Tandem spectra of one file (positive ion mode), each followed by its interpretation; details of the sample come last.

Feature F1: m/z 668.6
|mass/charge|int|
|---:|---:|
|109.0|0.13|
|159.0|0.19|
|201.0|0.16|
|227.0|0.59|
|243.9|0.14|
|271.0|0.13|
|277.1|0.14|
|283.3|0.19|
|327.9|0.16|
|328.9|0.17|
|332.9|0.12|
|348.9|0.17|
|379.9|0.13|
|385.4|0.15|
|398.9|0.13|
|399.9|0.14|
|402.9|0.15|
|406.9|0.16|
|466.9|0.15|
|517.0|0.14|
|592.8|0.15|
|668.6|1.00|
Likely inorganic or metal-containing ion. RT 10.0 min.

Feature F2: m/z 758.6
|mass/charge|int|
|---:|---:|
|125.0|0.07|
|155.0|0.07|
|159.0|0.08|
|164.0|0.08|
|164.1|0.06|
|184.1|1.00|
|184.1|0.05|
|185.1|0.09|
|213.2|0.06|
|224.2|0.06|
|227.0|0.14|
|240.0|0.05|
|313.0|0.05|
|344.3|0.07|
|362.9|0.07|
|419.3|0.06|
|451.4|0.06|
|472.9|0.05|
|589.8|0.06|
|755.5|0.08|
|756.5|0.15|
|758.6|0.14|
C42H81NO8P+; most likely C42H80NO8P as [M+H]+. No structure assigned. Likely class: Glycerophospholipids. RT 10.1 min.

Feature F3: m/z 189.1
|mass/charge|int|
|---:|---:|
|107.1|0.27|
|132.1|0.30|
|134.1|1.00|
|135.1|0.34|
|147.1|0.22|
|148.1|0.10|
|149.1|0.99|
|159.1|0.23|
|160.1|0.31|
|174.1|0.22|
The ion is C12H17N2+. This scan alone may not settle the call. RT 10.1 min.

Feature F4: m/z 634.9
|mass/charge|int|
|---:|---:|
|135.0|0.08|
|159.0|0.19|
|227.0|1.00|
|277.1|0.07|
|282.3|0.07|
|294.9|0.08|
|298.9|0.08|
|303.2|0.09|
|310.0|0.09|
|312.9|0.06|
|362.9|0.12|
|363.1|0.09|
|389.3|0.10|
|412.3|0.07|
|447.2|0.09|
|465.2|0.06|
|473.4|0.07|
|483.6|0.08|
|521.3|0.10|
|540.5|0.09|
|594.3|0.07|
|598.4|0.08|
Likely inorganic or metal-containing ion. This scan alone may not settle the call. RT 10.1 min.

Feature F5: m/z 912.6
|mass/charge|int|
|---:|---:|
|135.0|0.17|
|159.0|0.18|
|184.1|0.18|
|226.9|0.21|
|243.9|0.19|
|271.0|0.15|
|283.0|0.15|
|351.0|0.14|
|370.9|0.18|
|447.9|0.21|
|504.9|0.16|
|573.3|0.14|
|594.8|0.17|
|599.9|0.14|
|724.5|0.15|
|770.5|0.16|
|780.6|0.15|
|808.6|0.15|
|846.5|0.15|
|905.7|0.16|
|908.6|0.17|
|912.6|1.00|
Best ion formula, uncertain: C48H91NNaO13+. This ion alone may not settle the call. RT 10.2 min.

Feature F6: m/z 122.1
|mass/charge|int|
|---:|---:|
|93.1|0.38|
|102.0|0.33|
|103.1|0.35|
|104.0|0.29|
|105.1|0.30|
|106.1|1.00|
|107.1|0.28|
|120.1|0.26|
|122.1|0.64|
C8H12N+; most likely C8H11N as [M+H]+. No structure assigned. RT 10.3 min.

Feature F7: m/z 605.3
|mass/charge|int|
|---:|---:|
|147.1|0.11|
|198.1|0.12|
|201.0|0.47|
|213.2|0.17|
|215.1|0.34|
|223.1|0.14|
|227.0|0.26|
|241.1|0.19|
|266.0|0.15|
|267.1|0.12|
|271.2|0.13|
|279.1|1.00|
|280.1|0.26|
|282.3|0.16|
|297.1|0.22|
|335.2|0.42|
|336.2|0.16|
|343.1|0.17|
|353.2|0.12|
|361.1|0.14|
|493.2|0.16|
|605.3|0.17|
[M+H]+ of C33H50O6P2; best candidate, uncertain: Bis (2,4-di-tert-butylphenyl) pentaerythritol diphosphite, CC(C)(C)c1ccc(OP2OCC3(CO2)COP(Oc2ccc(C(C)(C)C)cc2C(C)(C)C)OC3)c(C(C)(C)C)c1. RT 10.3 min.

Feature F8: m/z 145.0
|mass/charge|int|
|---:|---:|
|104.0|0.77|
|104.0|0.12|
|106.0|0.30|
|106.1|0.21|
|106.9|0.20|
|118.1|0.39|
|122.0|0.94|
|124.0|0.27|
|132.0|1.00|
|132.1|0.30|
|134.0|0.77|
Likely inorganic or metal-containing ion. RT 10.3 min.

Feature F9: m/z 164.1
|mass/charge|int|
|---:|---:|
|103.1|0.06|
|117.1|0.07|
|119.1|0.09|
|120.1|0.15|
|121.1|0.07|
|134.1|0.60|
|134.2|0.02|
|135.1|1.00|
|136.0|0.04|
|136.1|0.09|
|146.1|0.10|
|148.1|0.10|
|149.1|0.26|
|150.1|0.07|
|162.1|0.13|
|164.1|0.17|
C11H18N+; most likely C11H17N as [M+H]+. No structure assigned. Likely class: Pyridines and derivatives. This scan alone may not settle the call. RT 10.3 min.

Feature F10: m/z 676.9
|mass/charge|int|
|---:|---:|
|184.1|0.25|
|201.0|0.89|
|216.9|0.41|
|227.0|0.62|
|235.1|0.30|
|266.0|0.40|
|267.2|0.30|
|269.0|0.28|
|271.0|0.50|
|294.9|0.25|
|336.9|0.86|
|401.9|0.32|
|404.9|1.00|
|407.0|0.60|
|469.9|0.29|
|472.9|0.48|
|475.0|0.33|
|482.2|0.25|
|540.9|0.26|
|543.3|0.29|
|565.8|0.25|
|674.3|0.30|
Likely inorganic or metal-containing ion. RT 10.4 min.

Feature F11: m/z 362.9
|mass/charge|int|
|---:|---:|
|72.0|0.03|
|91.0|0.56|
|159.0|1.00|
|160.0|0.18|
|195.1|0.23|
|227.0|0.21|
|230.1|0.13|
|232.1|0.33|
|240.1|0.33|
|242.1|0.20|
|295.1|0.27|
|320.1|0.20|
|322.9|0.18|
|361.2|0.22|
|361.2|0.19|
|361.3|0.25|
Likely inorganic or metal-containing ion. This scan alone may not settle the call. RT 10.4 min.

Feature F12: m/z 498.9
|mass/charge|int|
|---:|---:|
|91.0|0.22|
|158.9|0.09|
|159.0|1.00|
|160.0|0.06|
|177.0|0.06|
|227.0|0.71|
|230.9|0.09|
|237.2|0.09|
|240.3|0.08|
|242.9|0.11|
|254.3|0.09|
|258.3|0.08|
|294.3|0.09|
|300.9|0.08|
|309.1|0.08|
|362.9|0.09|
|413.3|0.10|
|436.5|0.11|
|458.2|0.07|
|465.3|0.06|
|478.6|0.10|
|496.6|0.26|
Likely inorganic or metal-containing ion. RT 10.4 min.

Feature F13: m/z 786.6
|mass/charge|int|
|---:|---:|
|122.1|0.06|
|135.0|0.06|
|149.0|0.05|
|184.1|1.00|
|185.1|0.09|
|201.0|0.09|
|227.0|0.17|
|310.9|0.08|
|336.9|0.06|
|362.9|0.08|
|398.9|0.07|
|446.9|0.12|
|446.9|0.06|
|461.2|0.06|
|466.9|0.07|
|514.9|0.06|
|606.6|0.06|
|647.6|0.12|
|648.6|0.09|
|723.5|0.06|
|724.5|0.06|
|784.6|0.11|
Best ion formula, uncertain: C44H85NO8P+. This scan alone may not settle the call. RT 10.5 min.

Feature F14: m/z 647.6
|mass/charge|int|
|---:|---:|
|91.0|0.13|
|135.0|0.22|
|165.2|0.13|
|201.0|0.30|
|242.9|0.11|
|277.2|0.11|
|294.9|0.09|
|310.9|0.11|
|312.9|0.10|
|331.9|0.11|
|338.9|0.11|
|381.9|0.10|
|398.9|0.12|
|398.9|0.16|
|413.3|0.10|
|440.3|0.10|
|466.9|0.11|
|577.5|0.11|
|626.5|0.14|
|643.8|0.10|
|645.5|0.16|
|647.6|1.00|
Likely inorganic or metal-containing ion. RT 10.5 min.

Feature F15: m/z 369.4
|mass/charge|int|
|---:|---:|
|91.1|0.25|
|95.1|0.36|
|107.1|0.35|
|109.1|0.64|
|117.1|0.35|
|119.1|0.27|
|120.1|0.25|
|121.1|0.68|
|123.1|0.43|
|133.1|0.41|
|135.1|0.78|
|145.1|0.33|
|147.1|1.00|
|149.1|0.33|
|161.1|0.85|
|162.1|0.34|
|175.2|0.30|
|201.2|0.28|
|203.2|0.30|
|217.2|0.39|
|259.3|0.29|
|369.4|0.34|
The ion is C27H45+. This scan alone may not settle the call. RT 10.6 min.

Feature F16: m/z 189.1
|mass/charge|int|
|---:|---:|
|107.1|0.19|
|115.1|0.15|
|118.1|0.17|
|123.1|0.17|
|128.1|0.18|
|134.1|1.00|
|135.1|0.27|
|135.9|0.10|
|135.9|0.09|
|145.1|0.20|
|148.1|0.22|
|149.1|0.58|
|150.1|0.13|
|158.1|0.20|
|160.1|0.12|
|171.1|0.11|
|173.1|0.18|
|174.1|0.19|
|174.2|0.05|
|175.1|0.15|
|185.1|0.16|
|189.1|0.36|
Best ion formula, uncertain: C12H17N2+. This scan alone may not settle the call. RT 10.6 min.

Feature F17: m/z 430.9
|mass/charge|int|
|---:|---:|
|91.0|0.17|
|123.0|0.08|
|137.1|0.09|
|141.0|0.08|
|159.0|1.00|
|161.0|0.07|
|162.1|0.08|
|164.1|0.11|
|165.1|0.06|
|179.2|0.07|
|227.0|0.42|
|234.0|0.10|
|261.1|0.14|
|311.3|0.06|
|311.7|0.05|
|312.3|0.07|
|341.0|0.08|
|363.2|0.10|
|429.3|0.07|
Likely inorganic or metal-containing ion. RT 10.7 min.

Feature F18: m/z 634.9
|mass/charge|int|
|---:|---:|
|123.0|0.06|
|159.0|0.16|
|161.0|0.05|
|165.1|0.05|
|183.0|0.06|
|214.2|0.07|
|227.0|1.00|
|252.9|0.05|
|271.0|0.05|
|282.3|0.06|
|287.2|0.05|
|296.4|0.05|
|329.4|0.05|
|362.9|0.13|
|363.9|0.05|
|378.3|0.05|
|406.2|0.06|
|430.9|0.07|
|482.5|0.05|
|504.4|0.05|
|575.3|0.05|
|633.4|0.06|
Likely inorganic or metal-containing ion. This scan alone may not settle the call. RT 10.7 min.

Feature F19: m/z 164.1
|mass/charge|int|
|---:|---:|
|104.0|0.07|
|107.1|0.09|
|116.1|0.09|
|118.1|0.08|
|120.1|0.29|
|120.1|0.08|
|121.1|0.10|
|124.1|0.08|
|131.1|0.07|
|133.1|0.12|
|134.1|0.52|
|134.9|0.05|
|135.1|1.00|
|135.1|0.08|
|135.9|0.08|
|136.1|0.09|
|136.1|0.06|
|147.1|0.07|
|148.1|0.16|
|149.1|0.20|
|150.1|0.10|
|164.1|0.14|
Best ion formula, uncertain: C11H18N+. RT 10.8 min.

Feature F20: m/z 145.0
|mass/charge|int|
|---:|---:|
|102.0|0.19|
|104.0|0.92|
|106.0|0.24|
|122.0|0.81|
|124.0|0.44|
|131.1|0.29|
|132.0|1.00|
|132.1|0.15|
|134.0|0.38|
Likely inorganic or metal-containing ion. RT 10.9 min.

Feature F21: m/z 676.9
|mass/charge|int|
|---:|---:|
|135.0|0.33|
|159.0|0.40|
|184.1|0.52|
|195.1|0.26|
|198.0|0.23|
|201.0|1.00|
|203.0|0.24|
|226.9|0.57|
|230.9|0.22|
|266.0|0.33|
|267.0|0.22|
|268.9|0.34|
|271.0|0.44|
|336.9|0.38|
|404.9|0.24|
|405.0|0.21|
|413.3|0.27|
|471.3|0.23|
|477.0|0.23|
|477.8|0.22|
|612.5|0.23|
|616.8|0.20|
Likely inorganic or metal-containing ion. RT 10.9 min.

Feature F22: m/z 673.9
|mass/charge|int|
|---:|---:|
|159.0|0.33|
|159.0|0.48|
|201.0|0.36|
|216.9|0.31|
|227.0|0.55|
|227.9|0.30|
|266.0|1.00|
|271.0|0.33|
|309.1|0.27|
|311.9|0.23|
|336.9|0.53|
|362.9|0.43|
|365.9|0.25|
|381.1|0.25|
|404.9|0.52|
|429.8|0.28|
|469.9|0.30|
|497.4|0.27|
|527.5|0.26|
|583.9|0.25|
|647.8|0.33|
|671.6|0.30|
Likely inorganic or metal-containing ion. RT 10.9 min.

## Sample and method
Organism: Homo sapiens
Mass spectrometer: maXis
Clinical group: cystic fibrosis
Extract: ethyl acetate then methanol
Method: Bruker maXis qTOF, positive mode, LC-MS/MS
Material: sputum
Dataset: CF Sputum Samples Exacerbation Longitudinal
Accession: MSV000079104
